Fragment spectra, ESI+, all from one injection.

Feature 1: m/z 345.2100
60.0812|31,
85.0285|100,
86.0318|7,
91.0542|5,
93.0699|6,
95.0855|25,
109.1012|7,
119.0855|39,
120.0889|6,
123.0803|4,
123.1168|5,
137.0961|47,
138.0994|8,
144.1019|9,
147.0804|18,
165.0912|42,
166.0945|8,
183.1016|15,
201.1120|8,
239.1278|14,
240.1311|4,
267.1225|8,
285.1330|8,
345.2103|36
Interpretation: By mass alone: 123.1168 C9H15+, 119.0855 C9H11+, 109.1012 C8H13+, 95.0855 C7H11+, 93.0699 C7H9+, 91.0542 C7H7+, 85.0285 C4H5O2+, 60.0812 C3H10N+. Often a marker: 85.0285 (the acylcarnitine marker); isomers are possible. No formula scored well. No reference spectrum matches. Retention time: 2.5 min.

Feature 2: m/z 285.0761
60.0813|9,
67.0546|6 C5H7+,
69.0702|6,
72.0811|7,
81.0702|14,
84.0809|9,
85.0286|100 C4H5O2+,
85.0649|8,
86.0318|6,
93.0699|9,
95.0492|7 C6H7O+ (C10H6O4 lost),
95.0855|22,
105.0698|8 C8H9+ (C8H4O5 lost),
107.0854|5,
109.0649|6,
117.0699|14 C9H9+ (C7H4O5 lost),
119.0855|9,
121.0648|5 C8H9O+ (C8H4O4 lost),
121.1012|5,
123.0805|26,
127.0754|12,
135.0804|16,
143.0527|5,
147.0803|7,
149.0959|6,
163.0754|5,
175.0781|8,
197.0809|38,
203.1067|6,
207.0512|7,
207.1017|7,
211.0783|8,
223.0772|8,
225.1124|8,
267.0661|61 C16H11O4+ (H2O lost),
285.0756|78 C16H13O5+ precursor
Interpretation: Tentative composition C16H13O5+. Retention time: 2.4 min.

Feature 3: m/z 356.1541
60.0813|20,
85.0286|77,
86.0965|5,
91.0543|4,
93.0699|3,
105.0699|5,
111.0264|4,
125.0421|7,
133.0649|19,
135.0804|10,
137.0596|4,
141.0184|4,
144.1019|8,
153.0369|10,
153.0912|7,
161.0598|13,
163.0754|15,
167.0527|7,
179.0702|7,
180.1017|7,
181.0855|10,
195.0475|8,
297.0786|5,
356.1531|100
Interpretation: By mass alone: 105.0699 C8H9+, 86.0965 C5H12N+, 85.0286 C4H5O2+, 60.0813 C3H10N+. Often a marker: 85.0286 (the acylcarnitine marker); isomers are possible. Tentative formulas, best first: C17H26NO5S+ 0.22. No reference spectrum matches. Retention time: 2.4 min.

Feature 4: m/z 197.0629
55.0184|8 C3H3O+ (C7H10OS lost),
67.0546|5 C5H7+ (C5H6O2S lost),
79.0545|5 C6H7+ (C4H6O2S lost),
81.0701|8 C6H9+ (C4H4O2S lost),
91.0543|8 C7H7+ (C3H6O2S lost),
93.0699|14 C7H9+ (C3H4O2S lost),
95.0490|5 C6H7O+ (C4H6OS lost),
95.0856|10 C7H11+ (C3H2O2S lost),
97.1013|5 C7H13+ (C3O2S lost),
105.0700|8 C8H9+ (C2H4O2S lost),
107.0855|14 C8H11+ (C2H2O2S lost),
109.0649|17 C7H9O+ (C3H4OS lost),
109.1013|6 C8H13+ (C2O2S lost),
117.0698|7 C9H9+ (CH4O2S lost),
119.0855|5 C9H11+ (CH2O2S lost),
121.0284|22 C7H5O2+ (C3H8S lost),
121.0649|9 C8H9O+ (C2H4OS lost),
123.0805|8 C8H11O+ (C2H2OS lost),
132.0808|5,
133.1012|17 C10H13+ (O2S lost),
135.0804|60 C9H11O+ (CH2OS lost),
135.1167|14,
137.0598|13 C8H9O2+ (C2H4S lost),
137.0962|6 C9H13O+ (COS lost),
150.0074|5,
151.0577|7 C9H11S+ (CH2O2 lost),
151.0755|19 C9H11O2+ (CH2S lost),
151.1118|8,
155.0527|8 C8H11OS+ (C2H2O lost),
161.0962|9,
163.0755|5 C10H11O2+ (H2S lost),
169.0683|100 C9H13OS+ (CO lost),
178.0859|7,
179.0706|12,
179.1065|29,
197.0634|65 C10H13O2S+ precursor
Interpretation: Likely formula C10H12O2S ([M+H]+, ion C10H13O2S+). Retention time: 2.5 min.
Chance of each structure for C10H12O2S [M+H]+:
  3-Demethylthiolactomycin, C=CC(C)=CC1(C)SC(=O)C=C1O 0.21
  C=CC=CC1(C)SC(=O)C(C)=C1O 0.15
  CC=CC=CC1(C)SC(=O)C=C1O 0.14
  something else 0.50

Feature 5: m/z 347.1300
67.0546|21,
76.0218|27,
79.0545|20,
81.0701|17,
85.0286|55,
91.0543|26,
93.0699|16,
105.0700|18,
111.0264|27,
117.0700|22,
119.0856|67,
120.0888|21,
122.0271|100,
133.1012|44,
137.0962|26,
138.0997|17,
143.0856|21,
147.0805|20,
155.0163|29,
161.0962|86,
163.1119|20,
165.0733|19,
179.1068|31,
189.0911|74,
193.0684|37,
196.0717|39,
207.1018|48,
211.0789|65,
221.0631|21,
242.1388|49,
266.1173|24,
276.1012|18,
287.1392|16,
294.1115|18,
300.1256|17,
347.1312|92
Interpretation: By mass alone: 163.1119 C11H15O+, 143.0856 C11H11+, 133.1012 C10H13+, 119.0856 C9H11+, 117.0700 C9H9+, 105.0700 C8H9+, 93.0699 C7H9+, 91.0543 C7H7+, 85.0286 C4H5O2+, 81.0701 C6H9+, 79.0545 C6H7+, 67.0546 C5H7+. Often a marker: 91.0543 (benzyl or tropylium); isomers are possible. No formula scored well. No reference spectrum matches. Retention time: 2.4 min.

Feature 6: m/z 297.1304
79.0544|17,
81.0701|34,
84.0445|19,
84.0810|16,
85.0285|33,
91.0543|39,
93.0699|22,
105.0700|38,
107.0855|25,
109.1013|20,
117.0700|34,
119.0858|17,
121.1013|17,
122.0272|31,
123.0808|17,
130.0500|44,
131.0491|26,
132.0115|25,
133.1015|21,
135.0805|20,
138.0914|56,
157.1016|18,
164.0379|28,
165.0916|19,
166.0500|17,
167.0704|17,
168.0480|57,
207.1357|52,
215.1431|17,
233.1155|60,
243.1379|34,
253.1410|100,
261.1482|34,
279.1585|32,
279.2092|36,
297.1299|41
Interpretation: Precursor loses CO2 to 253.1410, CH2O2 + H2O to 233.1155. By mass alone: 157.1016 C12H13+, 133.1015 C10H13+, 130.0500 C5H8NO3+, 123.0808 C8H11O+, 121.1013 C9H13+, 119.0858 C9H11+, 117.0700 C9H9+, 109.1013 C8H13+, 107.0855 C8H11+, 105.0700 C8H9+, 93.0699 C7H9+, 91.0543 C7H7+, 85.0285 C4H5O2+, 84.0810 C5H10N+, 84.0445 C4H6NO+, 81.0701 C6H9+, 79.0544 C6H7+. Often a marker: 91.0543 (benzyl or tropylium), 84.0810 (lysine or pipecolate immonium), 84.0445 (glutamate or glutamine fragment); isomers are possible. No formula scored well. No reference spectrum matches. Retention time: 2.6 min.

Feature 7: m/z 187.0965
67.0546|12 C5H7+ (C4H8O4 lost),
69.0702|4 C5H9+ (C4H6O4 lost),
71.0858|5 C5H11+ (C4H4O4 lost),
79.0544|10 C6H7+ (C3H8O4 lost),
81.0701|35 C6H9+ (C3H6O4 lost),
83.0857|17 C6H11+ (C3H4O4 lost),
86.0965|4,
90.0550|14,
93.0700|5 C7H9+ (C2H6O4 lost),
95.0856|51 C7H11+ (C2H4O4 lost),
97.0649|5 C6H9O+ (C3H6O3 lost),
99.0805|6 C6H11O+ (C3H4O3 lost),
105.0700|10 C8H9+ (CH6O4 lost),
109.0649|5 C7H9O+ (C2H6O3 lost),
109.1012|14 C8H13+ (CH2O4 lost),
123.0805|100 C8H11O+ (CH2O2 + H2O lost),
123.1167|10,
125.0597|19 C7H9O2+ (C2H6O2 lost),
126.0914|5,
127.0950|6,
127.1117|7,
141.0910|15 C8H13O2+ (CH2O2 lost),
146.0600|7,
151.0754|63 C9H11O2+ (2 H2O lost),
169.0862|13 C9H13O3+ (H2O lost),
170.1177|6,
187.0963|6 C9H15O4+ precursor
Interpretation: Likely formula C9H14O4 ([M+H]+, ion C9H15O4+). Retention time: 2.4 min.

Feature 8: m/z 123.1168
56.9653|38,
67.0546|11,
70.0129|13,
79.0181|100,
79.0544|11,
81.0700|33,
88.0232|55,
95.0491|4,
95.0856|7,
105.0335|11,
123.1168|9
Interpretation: Tentative composition C9H15+. Some main peaks are unassigned, so the spectrum may be mixed. Retention time: 2.5 min.

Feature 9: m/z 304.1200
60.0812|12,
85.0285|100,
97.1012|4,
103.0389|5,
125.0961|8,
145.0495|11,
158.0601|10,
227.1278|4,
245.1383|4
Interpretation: By mass alone: 103.0389 C4H7O3+, 85.0285 C4H5O2+, 60.0812 C3H10N+. Often a marker: 85.0285 (the acylcarnitine marker); isomers are possible. Tentative formulas, best first: C13H22NO5S+ 0.45. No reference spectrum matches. Retention time: 2.4 min.

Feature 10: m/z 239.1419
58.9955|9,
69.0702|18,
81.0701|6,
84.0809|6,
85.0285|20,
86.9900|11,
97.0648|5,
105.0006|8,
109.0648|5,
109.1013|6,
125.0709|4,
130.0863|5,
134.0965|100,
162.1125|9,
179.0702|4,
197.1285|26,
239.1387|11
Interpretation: By mass alone: 109.1013 C8H13+, 81.0701 C6H9+, 69.0702 C5H9+. Tentative formulas, best first: C9H23N2O3S+ 0.17. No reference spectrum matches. Retention time: 2.5 min.

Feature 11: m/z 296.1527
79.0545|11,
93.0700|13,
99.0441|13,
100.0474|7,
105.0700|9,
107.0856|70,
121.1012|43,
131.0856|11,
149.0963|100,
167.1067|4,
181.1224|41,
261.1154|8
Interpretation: Tentative formulas, best first: C12H26NO5S+ 0.67. If right, neutral C12H25NO5S, [M+H]+. Under C12H26NO5S+: assigned ions: 261.1154 C12H21O4S+, 181.1224 C11H17O2+, 167.1067 C10H15O2+, 149.0963 C10H13O+, 131.0856 C10H11+, 121.1012 C9H13+, 107.0856 C8H11+, 105.0700 C8H9+, 99.0441 C5H7O2+, 93.0700 C7H9+, 79.0545 C6H7+. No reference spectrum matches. Retention time: 2.5 min.

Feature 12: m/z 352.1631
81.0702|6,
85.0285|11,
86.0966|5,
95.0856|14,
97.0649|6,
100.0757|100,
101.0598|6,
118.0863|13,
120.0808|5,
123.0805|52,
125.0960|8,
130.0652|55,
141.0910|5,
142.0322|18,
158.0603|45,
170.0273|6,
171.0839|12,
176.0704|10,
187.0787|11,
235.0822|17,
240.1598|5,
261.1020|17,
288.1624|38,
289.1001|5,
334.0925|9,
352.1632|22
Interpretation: By mass alone: 130.0652 C9H8N+, 118.0863 C5H12NO2+, 101.0598 C5H9O2+, 97.0649 C6H9O+, 95.0856 C7H11+, 85.0285 C4H5O2+, 81.0702 C6H9+. Often a marker: 130.0652 (indole methylene); isomers are possible. No formula scored well. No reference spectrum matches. Retention time: 2.4 min.

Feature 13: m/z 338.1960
60.0813|13 C3H10N+,
85.0285|100 C4H5O2+,
177.0911|29 C11H13O2+ (C7H15NO3 lost),
279.1224|9 C15H19O5+ (C3H9N lost),
338.1962|49 C18H28NO5+ precursor
Interpretation: Likely formula C18H27NO5 ([M+H]+, ion C18H28NO5+). Retention time: 2.6 min.

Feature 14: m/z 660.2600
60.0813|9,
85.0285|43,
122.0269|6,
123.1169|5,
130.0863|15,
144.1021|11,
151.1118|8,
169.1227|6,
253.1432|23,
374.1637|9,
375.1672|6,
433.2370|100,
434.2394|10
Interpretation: By mass alone: 169.1227 C10H17O2+, 144.1021 C7H14NO2+, 85.0285 C4H5O2+, 60.0813 C3H10N+. Often a marker: 85.0285 (the acylcarnitine marker); isomers are possible. No formula scored well. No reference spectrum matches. Retention time: 2.5 min.

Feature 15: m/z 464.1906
73.0287|5 C3H5O2+,
85.0286|9 C4H5O2+,
131.0492|6 C9H7O+,
133.0519|12 C8H7NO+•,
144.0809|6 C10H10N+,
146.0601|46 C9H8NO+,
189.1272|5 C13H17O+,
207.1381|8 C13H19O2+,
253.1794|5 C15H25O3+,
270.1477|8 C17H20NO2+ (C6H10O7 lost),
271.1544|5 C14H23O5+ (C9H7NO4 lost),
286.1434|8 C17H20NO3+ (C6H10O6 lost),
288.1591|100 C17H22NO3+ (C6H8O6 lost),
289.1631|6,
296.1277|9 C18H18NO3+ (C5H12O6 lost),
314.1381|19 C18H20NO4+ (C5H10O5 lost),
332.1491|32 C18H22NO5+ (C5H8O4 lost),
420.2025|4 C22H30NO7+ (CO2 lost),
464.1909|4 C23H30NO9+ precursor
Interpretation: Tentative composition C23H30NO9+. Retention time: 2.6 min.
Chance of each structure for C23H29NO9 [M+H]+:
  CN1CCC23c4c5ccc(O)c4OC2C(OC2OC(C(=O)O)C(O)C(O)C2O)CCC3C1C5 0.32
  COc1ccc2c3c1OC1CC(OC4OC(C(=O)O)C(O)C(O)C4O)C=CC31CCN(C)C2 0.03
  something else 0.65

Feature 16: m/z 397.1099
85.0285|11 C4H5O2+,
97.1012|9 C7H13+,
100.0756|6,
113.0234|5 C5H5O3+,
115.0577|13,
119.0856|5 C9H11+,
123.0806|6 C8H11O+,
125.0961|20 C8H13O+,
131.0340|4 C5H7O4+,
139.1117|4 C9H15O+,
141.0183|8 C6H5O4+,
143.1066|6 C8H15O2+,
179.0702|31 C10H11O3+,
181.0974|8,
203.1092|9,
203.1274|6 C10H19O4+ (C6H3NaO6 lost),
221.0788|100 C10H14NaO4+ (C6H8O6 lost),
222.0766|31,
282.1443|6,
397.1106|10 C16H22NaO10+ precursor
Interpretation: Likely formula C16H22O10 ([M+Na]+, ion C16H22NaO10+). A better scan would help confirm this. Retention time: 2.5 min.

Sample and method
Organism or sample type: Homo sapiens
MS platform: Q Exactive
Clinical group: healthy
Material: urine
Method: C18 positive ESI, Q Exactive
Extract: methanol
Project: Amerindians UrbanizationGradient
